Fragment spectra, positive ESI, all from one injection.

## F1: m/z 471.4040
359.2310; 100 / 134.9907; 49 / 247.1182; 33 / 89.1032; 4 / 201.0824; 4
Composition C28H55O5+; not identified further. A better scan would help confirm this. Some main peaks are unassigned, so the spectrum may be mixed. It comes off at 53.2 min.

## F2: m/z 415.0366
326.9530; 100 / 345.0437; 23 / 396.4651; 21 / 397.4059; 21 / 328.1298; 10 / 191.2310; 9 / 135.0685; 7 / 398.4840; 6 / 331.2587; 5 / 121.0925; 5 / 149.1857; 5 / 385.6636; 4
Likely inorganic or metal-containing ion. A better scan would help confirm this. It comes off at 55.6 min.

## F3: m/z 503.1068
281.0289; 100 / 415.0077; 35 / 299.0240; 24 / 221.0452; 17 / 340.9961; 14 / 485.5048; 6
Likely siloxane background ion. A better scan would help confirm this. It comes off at 55.6 min.

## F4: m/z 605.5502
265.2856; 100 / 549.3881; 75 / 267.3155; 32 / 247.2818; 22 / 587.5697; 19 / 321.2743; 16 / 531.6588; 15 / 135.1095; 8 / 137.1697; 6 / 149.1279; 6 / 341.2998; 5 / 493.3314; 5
Best ion formula, uncertain: C39H73O4+. Some main peaks are unassigned, so the spectrum may be mixed. It comes off at 54.0 min.

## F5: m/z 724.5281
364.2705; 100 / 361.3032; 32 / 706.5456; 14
Best ion formula, uncertain: C41H75NO7P+. It comes off at 55.3 min.

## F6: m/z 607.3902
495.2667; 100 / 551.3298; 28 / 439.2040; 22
Ion C38H56O4P+, likely [M+H]+ of C38H55O4P; structure open. Likely class: Organic phosphoric acids and derivatives. It comes off at 55.5 min.
Possible structures for C38H55O4P [M+H]+ (probability): CC(C)(C)c1ccc(OP(=O)(Oc2ccc(C(C)(C)C)cc2C(C)(C)C)Oc2ccc(C(C)(C)C)cc2C(C)(C)C)cc1 (in silico): 0.16; (2-tert-butylphenyl) bis(2,4-ditert-butylphenyl) phosphate, CC(C)(C)c1ccc(OP(=O)(Oc2ccccc2C(C)(C)C)Oc2ccc(C(C)(C)C)cc2C(C)(C)C)c(C(C)(C)C)c1: 0.04; something else: 0.80
Peak formulas, by exact mass: 551.3298 = C34H48O4P+ (C4H8 lost); 495.2667 = C30H40O4P+; 439.2040 = C26H32O4P+

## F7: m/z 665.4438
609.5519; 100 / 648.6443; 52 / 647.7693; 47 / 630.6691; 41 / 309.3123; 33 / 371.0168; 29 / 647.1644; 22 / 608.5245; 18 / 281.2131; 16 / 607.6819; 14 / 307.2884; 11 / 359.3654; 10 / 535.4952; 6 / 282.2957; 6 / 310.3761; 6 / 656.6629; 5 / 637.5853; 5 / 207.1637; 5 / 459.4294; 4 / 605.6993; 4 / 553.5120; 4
Best ion formula, uncertain: C39H58FN4O4+. A better scan would help confirm this. Some main peaks are unassigned, so the spectrum may be mixed. It comes off at 54.8 min.

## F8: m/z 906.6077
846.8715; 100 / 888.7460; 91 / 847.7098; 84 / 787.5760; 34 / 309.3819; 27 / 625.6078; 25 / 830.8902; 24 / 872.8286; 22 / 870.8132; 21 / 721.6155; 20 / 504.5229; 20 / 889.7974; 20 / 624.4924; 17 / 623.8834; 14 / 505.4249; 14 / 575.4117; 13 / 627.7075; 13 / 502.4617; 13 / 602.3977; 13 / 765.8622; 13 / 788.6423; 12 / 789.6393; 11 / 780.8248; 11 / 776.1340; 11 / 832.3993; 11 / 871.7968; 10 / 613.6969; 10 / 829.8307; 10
Best ion formula, uncertain: C47H89NO13P+. A better scan would help confirm this. Some main peaks are unassigned, so the spectrum may be mixed. It comes off at 53.8 min.

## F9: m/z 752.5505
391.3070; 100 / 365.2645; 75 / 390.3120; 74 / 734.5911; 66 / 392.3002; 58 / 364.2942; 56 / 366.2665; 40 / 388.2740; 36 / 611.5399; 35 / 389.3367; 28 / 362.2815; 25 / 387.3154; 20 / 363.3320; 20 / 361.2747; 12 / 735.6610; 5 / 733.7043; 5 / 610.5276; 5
Best ion formula, uncertain: C43H77NO7P+. What was isolated is the M+2 isotope of that ion. It comes off at 55.8 min.

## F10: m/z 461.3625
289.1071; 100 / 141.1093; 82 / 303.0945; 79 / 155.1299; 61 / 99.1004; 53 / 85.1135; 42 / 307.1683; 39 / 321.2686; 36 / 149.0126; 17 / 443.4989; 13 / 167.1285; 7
Composition C29H49O4+; not identified further. A better scan would help confirm this. Some main peaks are unassigned, so the spectrum may be mixed. It comes off at 54.4 min.

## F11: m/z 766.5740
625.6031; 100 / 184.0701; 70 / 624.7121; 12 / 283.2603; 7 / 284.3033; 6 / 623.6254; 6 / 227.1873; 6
Best ion formula, uncertain: C44H81NO7P+. A better scan would help confirm this. It comes off at 53.0 min.

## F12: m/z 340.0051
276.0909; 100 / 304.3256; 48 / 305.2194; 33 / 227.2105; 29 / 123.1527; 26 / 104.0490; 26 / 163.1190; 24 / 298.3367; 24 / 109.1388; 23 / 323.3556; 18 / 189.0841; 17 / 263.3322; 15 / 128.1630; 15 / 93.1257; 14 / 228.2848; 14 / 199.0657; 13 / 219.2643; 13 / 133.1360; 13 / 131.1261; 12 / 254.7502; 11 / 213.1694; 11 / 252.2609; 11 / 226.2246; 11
Best ion formula, uncertain: C14H11ClNO5S+. A better scan would help confirm this. Some main peaks are unassigned, so the spectrum may be mixed. It comes off at 54.0 min.

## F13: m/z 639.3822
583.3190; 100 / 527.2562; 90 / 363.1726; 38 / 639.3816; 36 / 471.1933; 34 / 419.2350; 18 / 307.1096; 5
Precursor loses C4H8 to 583.3190. Formula candidates: C38H56O6P+ (score 0.16, explains 100%). It comes off at 54.7 min.

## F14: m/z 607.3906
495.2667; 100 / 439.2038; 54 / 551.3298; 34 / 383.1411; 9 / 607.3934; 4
Ion C38H56O4P+, likely [M+H]+ of C38H55O4P; structure open. Likely class: Organic phosphoric acids and derivatives. It comes off at 54.4 min.
Possible structures for C38H55O4P [M+H]+ (probability): CC(C)(C)c1ccc(OP(=O)(Oc2ccc(C(C)(C)C)cc2C(C)(C)C)Oc2ccc(C(C)(C)C)cc2C(C)(C)C)cc1 (in silico): 0.16; (2-tert-butylphenyl) bis(2,4-ditert-butylphenyl) phosphate, CC(C)(C)c1ccc(OP(=O)(Oc2ccccc2C(C)(C)C)Oc2ccc(C(C)(C)C)cc2C(C)(C)C)c(C(C)(C)C)c1: 0.04; something else: 0.80
Peak formulas, by exact mass: 607.3934 = C38H56O4P+ (precursor); 551.3298 = C34H48O4P+ (C4H8 lost); 495.2667 = C30H40O4P+; 439.2038 = C26H32O4P+; 383.1411 = C22H24O4P+

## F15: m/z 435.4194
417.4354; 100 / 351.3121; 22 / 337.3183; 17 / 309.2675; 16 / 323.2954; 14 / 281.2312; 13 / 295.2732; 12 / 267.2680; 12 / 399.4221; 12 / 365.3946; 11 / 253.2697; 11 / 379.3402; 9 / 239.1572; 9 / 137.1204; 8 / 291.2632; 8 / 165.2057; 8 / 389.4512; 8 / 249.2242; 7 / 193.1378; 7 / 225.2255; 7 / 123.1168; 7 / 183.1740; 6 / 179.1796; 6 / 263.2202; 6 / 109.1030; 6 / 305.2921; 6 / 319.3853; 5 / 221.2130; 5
Composition C29H55O2+; not identified further. A better scan would help confirm this. Some main peaks are unassigned, so the spectrum may be mixed. It comes off at 53.7 min.

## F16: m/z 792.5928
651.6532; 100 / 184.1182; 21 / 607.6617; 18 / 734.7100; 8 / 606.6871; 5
Best ion formula, uncertain: C46H83NO7P+. A better scan would help confirm this. Some main peaks are unassigned, so the spectrum may be mixed. It comes off at 55.5 min.

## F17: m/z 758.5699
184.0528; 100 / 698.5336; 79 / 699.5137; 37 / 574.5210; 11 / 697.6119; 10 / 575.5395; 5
Best ion formula, uncertain: C42H81NO8P+. A better scan would help confirm this. It comes off at 55.1 min.

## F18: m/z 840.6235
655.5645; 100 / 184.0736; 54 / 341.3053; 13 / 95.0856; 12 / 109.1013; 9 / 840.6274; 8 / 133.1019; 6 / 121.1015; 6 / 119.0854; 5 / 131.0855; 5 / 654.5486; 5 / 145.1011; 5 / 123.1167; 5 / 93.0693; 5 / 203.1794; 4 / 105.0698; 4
Small ions: 133.1019 C10H13+, 131.0855 C10H11+, 121.1015 C9H13+, 119.0854 C9H11+, 109.1013 C8H13+, 95.0856 C7H11+. It comes off at 52.4 min.

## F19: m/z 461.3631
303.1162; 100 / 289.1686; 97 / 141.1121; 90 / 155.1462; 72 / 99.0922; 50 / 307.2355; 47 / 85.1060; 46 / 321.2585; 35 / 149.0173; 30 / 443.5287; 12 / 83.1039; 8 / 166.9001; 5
Composition C29H49O4+; not identified further. A better scan would help confirm this. Some main peaks are unassigned, so the spectrum may be mixed. It comes off at 53.3 min.

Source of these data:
Organism or sample type: Homo sapiens
Instrument: LTQ Orbitrap Velos
Study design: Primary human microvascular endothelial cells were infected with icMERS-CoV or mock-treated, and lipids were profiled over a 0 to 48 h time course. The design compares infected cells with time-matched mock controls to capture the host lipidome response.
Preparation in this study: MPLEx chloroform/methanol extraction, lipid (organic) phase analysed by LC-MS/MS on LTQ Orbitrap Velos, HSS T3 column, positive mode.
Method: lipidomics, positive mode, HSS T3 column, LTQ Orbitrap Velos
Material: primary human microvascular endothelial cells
Extract: MPLEx chloroform phase (lipids)
Treatment: mock infection
Time: 0 h
Title: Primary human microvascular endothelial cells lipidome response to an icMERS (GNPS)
